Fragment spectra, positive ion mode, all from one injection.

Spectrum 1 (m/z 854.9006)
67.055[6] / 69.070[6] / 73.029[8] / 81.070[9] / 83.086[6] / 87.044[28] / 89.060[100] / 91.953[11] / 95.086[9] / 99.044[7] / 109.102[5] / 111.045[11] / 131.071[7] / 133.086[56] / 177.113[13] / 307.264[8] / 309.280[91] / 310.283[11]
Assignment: By mass alone: 109.102 C8H13+, 95.086 C7H11+, 89.060 C4H9O2+, 87.044 C4H7O2+, 83.086 C6H11+, 81.070 C6H9+, 73.029 C3H5O2+, 69.070 C5H9+, 67.055 C5H7+. The spectrum may be mixed. It comes off at 360 s. Energy setting: 27.5.

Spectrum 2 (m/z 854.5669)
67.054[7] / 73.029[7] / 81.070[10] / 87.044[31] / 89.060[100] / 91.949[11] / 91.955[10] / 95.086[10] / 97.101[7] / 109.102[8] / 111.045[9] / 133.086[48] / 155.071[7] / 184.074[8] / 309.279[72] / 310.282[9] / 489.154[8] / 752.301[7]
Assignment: By mass alone: 109.102 C8H13+, 97.101 C7H13+, 95.086 C7H11+, 89.060 C4H9O2+, 87.044 C4H7O2+, 81.070 C6H9+, 73.029 C3H5O2+, 67.054 C5H7+. The spectrum may be mixed. It comes off at 363 s. Energy setting: 27.5.

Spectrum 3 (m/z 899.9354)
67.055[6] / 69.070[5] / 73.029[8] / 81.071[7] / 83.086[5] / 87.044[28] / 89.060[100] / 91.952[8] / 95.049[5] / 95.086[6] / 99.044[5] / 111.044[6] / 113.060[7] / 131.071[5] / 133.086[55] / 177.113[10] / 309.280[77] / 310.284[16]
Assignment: By mass alone: 95.086 C7H11+, 89.060 C4H9O2+, 87.044 C4H7O2+, 81.071 C6H9+, 73.029 C3H5O2+, 69.070 C5H9+, 67.055 C5H7+. The spectrum may be mixed. It comes off at 345 s. Energy setting: 27.5.

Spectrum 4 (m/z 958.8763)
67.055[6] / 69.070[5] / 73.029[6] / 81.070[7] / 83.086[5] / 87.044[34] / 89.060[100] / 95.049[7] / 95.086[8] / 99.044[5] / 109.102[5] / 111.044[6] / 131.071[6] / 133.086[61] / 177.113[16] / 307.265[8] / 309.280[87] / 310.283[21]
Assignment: By mass alone: 109.102 C8H13+, 95.086 C7H11+, 89.060 C4H9O2+, 87.044 C4H7O2+, 83.086 C6H11+, 81.070 C6H9+, 73.029 C3H5O2+, 67.055 C5H7+. The spectrum may be mixed. It comes off at 348 s. Energy setting: 27.5.

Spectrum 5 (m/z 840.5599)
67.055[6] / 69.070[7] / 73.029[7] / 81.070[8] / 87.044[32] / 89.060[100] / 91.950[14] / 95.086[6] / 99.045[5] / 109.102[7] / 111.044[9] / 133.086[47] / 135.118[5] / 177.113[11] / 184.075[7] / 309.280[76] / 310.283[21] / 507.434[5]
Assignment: By mass alone: 135.118 C10H15+, 109.102 C8H13+, 95.086 C7H11+, 89.060 C4H9O2+, 87.044 C4H7O2+, 81.070 C6H9+, 73.029 C3H5O2+, 69.070 C5H9+, 67.055 C5H7+. The spectrum may be mixed. It comes off at 360 s. Energy setting: 27.5.

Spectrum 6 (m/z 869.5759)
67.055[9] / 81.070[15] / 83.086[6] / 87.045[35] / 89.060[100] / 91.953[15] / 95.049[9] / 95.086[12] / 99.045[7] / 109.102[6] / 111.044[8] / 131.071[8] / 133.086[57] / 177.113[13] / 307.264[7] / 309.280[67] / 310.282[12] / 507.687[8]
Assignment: By mass alone: 109.102 C8H13+, 95.086 C7H11+, 89.060 C4H9O2+, 87.045 C4H7O2+, 83.086 C6H11+, 81.070 C6H9+, 67.055 C5H7+. The spectrum may be mixed. It comes off at 350 s. Energy setting: 27.5.

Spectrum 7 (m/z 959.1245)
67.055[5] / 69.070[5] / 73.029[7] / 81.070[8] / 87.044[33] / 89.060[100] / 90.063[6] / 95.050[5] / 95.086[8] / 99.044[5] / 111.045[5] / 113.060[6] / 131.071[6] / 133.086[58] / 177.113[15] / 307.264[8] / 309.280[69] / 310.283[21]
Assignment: By mass alone: 95.086 C7H11+, 89.060 C4H9O2+, 87.044 C4H7O2+, 81.070 C6H9+, 73.029 C3H5O2+. The spectrum may be mixed. It comes off at 347 s. Energy setting: 27.5.

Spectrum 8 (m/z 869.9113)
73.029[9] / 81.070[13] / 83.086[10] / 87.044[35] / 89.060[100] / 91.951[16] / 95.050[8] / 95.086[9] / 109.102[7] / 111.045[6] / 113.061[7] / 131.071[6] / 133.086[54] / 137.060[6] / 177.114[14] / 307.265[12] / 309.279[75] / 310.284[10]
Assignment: By mass alone: 109.102 C8H13+, 95.086 C7H11+, 89.060 C4H9O2+, 87.044 C4H7O2+, 83.086 C6H11+, 81.070 C6H9+, 73.029 C3H5O2+. The spectrum may be mixed. It comes off at 351 s. Energy setting: 27.5.

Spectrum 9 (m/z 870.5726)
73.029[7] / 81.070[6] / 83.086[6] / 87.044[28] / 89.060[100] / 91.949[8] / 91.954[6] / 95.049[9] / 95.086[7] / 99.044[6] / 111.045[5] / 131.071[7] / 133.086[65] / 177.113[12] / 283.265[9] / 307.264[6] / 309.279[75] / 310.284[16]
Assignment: By mass alone: 95.086 C7H11+, 89.060 C4H9O2+, 87.044 C4H7O2+, 83.086 C6H11+, 81.070 C6H9+, 73.029 C3H5O2+. The spectrum may be mixed. It comes off at 351 s. Energy setting: 27.5.

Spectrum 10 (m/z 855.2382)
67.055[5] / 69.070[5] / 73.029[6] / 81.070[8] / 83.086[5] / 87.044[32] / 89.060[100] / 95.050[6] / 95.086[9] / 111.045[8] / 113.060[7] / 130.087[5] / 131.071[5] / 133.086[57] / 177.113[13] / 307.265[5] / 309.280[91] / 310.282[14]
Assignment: By mass alone: 95.086 C7H11+, 89.060 C4H9O2+, 87.044 C4H7O2+, 81.070 C6H9+, 73.029 C3H5O2+, 69.070 C5H9+, 67.055 C5H7+. The spectrum may be mixed. It comes off at 360 s. Energy setting: 27.5.

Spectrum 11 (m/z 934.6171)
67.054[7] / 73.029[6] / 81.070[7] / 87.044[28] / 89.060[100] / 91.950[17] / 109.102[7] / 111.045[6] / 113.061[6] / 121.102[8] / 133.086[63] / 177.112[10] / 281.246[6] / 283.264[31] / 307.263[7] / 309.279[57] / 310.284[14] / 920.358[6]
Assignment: By mass alone: 121.102 C9H13+, 109.102 C8H13+, 89.060 C4H9O2+, 87.044 C4H7O2+, 81.070 C6H9+, 73.029 C3H5O2+, 67.054 C5H7+. The spectrum may be mixed. It comes off at 342 s. Energy setting: 27.5.

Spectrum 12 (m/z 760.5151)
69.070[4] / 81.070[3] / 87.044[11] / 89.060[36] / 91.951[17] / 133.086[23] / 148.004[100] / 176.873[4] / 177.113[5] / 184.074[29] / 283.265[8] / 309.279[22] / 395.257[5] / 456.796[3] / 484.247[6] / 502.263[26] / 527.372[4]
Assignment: By mass alone: 89.060 C4H9O2+, 87.044 C4H7O2+. The spectrum may be mixed. It comes off at 345 s. Energy setting: 27.5.

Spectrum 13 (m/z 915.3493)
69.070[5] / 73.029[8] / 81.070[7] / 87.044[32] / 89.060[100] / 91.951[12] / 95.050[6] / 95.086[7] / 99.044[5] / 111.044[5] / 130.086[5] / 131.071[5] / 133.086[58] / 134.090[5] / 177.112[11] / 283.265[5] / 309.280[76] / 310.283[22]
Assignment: By mass alone: 95.086 C7H11+, 89.060 C4H9O2+, 87.044 C4H7O2+, 81.070 C6H9+, 73.029 C3H5O2+, 69.070 C5H9+. The spectrum may be mixed. It comes off at 345 s. Energy setting: 27.5.

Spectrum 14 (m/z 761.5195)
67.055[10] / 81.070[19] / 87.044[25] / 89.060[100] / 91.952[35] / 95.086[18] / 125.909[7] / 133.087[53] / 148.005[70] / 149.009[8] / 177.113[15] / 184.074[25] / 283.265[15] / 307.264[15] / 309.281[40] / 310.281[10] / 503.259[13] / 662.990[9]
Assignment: By mass alone: 95.086 C7H11+, 89.060 C4H9O2+, 87.044 C4H7O2+, 81.070 C6H9+, 67.055 C5H7+. The spectrum may be mixed. It comes off at 348 s. Energy setting: 27.5.

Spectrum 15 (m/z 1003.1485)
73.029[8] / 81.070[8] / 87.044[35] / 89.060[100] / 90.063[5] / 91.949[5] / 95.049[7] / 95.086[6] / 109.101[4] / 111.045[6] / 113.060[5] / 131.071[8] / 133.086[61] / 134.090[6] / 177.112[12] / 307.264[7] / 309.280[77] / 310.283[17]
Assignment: By mass alone: 95.086 C7H11+, 89.060 C4H9O2+, 87.044 C4H7O2+, 81.070 C6H9+, 73.029 C3H5O2+. The spectrum may be mixed. It comes off at 344 s. Energy setting: 27.5.

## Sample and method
Sample origin: Mus musculus
Acquired on: Thermo Q Exactive Orbitrap
Material: blood plasma
Medium: control diet
Treatment: vehicle
Sample metadata: diet: ctrl; chromatography: Reversed phase; Thermo Acclaim C30 (150 x 2.1mm,3um); sample source: Plasma
Dataset: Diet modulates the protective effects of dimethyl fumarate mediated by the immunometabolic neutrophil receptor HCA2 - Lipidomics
